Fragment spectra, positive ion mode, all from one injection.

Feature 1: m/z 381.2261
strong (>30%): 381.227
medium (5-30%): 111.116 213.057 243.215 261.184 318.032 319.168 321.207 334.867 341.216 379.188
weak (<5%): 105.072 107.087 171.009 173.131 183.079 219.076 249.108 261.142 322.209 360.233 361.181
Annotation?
Tentative composition C19H34NaO6+. This scan alone may not settle the call. tR 6.1 min.

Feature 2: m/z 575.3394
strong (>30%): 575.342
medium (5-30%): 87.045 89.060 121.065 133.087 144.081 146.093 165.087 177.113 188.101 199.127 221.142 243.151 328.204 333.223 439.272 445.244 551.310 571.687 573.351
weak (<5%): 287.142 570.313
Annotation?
Tentative composition C29H51O11+. This scan alone may not settle the call. tR 6.1 min.

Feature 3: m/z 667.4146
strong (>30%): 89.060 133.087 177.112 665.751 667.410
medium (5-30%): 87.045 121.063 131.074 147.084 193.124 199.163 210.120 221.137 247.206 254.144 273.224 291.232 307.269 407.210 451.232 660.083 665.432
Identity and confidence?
Low-mass fragments fit 89.060 C4H9O2+, 87.045 C4H7O2+. tR 6.1 min.

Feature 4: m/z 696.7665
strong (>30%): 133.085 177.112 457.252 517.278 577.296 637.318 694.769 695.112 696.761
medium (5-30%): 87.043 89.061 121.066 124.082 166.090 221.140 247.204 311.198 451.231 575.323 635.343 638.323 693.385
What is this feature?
Low-mass fragments fit 121.066 C8H9O+, 87.043 C4H7O2+. tR 6.1 min.

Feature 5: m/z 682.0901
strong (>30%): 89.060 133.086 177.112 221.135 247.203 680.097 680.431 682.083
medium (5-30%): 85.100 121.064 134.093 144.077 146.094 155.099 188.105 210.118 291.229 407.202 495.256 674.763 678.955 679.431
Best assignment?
Low-mass fragments fit 89.060 C4H9O2+, 85.100 C6H13+. tR 6.2 min.

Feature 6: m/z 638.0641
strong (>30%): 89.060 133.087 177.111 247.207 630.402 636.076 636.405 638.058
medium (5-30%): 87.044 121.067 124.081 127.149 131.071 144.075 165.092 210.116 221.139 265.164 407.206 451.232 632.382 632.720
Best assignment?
Low-mass fragments fit 165.092 C10H13O2+, 127.149 C9H19+, 89.060 C4H9O2+, 87.044 C4H7O2+. tR 6.2 min.

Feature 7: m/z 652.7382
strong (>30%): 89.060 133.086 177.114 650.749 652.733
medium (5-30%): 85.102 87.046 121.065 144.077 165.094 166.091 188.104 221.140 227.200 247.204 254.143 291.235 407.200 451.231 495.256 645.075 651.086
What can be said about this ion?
Low-mass fragments fit 89.060 C4H9O2+. tR 6.2 min.

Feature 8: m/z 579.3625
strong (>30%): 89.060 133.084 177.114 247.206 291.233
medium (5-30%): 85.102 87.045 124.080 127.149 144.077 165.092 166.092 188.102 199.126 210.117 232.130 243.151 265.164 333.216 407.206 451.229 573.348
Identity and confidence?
Low-mass fragments fit 127.149 C9H19+, 89.060 C4H9O2+, 87.045 C4H7O2+. tR 6.2 min.

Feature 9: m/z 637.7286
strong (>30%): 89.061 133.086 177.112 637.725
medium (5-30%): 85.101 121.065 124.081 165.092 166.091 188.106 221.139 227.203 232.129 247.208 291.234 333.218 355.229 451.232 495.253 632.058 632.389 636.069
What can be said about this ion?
Low-mass fragments fit 121.065 C8H9O+, 85.101 C6H13+. tR 6.2 min.

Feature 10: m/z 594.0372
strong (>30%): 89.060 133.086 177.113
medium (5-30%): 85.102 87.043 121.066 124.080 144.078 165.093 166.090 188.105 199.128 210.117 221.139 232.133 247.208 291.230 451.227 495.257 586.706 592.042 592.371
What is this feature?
Low-mass fragments fit 121.066 C8H9O+, 89.060 C4H9O2+, 87.043 C4H7O2+, 85.102 C6H13+. tR 6.2 min.

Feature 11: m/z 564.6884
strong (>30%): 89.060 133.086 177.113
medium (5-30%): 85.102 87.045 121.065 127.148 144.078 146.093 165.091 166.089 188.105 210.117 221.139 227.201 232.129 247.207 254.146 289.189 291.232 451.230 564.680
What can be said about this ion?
Low-mass fragments fit 127.148 C9H19+, 121.065 C8H9O+, 89.060 C4H9O2+, 87.045 C4H7O2+. tR 6.2 min.

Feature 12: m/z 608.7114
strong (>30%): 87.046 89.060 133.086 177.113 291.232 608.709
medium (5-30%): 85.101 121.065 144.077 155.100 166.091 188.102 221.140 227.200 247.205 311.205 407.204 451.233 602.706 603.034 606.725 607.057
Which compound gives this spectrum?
Low-mass fragments fit 89.060 C4H9O2+, 85.101 C6H13+. tR 6.2 min.

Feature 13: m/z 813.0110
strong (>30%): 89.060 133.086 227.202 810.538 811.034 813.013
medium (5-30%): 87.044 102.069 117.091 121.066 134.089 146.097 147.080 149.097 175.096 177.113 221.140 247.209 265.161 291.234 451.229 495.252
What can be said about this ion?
Low-mass fragments fit 149.097 C10H13O+, 89.060 C4H9O2+, 87.044 C4H7O2+. tR 6.2 min.

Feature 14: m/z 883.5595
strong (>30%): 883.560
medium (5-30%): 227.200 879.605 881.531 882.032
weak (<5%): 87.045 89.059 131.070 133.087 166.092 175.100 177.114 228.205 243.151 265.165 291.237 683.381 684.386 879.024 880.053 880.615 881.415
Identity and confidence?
Tentative composition C42H84NaO17+. tR 6.2 min.

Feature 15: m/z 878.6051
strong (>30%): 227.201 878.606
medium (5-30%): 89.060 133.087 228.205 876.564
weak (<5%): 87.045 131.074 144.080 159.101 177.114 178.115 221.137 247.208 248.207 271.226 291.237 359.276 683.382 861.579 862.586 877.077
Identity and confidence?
[M+NH4]+ of C42H84O17; probably CCCCCCCCCCCC(=O)OCCOCCOCCOCCOCCOCCOCCOCCOCCOCCOCCOCCOCCOCCOCCO or a near isomer. Class: Fatty Acyls. tR 6.2 min.
Candidates for C42H84O17 [M+NH4]+, with the chance of each: CCCCCCCCCCCC(=O)OCCOCCOCCOCCOCCOCCOCCOCCOCCOCCOCCOCCOCCOCCOCCO 0.75; none of these 0.25
Peak assignments: 878.606 = precursor; 227.201 = C14H27O2+; 89.060 = C4H9O2+

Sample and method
Organism: Homo sapiens
Instrument: maXis
Study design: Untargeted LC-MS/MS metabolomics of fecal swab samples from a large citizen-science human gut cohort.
Material: feces
Extract: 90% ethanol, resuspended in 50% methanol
Clinical group: unhealthy (not otherwise specified)
Data set: AmericanGut3K dataset
Keywords: Fecal
Repository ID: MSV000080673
